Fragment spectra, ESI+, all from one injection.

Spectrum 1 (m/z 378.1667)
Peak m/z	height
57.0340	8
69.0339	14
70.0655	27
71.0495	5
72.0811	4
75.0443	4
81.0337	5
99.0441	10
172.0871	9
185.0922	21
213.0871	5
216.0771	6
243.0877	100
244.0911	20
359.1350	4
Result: By mass alone: 70.0655 C4H8N+, 57.0340 C3H5O+. Possible markers: 70.0655 (proline immonium). Candidate ion formulas, none certain: C18H24N3O6+ 0.13. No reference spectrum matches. tR 119 s.

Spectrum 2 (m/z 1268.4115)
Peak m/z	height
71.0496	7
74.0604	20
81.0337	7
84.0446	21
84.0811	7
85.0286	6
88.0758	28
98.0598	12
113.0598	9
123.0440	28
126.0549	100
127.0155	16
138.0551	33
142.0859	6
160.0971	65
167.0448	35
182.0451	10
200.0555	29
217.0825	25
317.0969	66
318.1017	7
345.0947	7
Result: By mass alone: 88.0758 C4H10NO+, 85.0286 C4H5O2+, 84.0811 C5H10N+, 84.0446 C4H6NO+, 74.0604 C3H8NO+. Possible markers: 84.0446 (glutamate or glutamine fragment). No formula scored well. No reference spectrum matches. tR 120 s.

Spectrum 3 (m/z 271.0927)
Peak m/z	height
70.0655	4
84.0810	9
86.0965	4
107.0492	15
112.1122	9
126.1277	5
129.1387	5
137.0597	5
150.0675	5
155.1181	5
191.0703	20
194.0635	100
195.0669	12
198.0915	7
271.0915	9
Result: Ion formula probably C14H16NaO4+. This ion alone may not settle the call. Much of the strong signal is not assigned to this ion. tR 121 s.

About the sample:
Source: Mus musculus
MS platform: Q Exactive
Study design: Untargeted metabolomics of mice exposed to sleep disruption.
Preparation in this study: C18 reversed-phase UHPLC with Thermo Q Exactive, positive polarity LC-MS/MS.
Treatment: sleep disruption (group not specified)
Method: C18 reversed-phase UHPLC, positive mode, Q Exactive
Strain: C57BL/6N
Data set: ONR MouseStudy
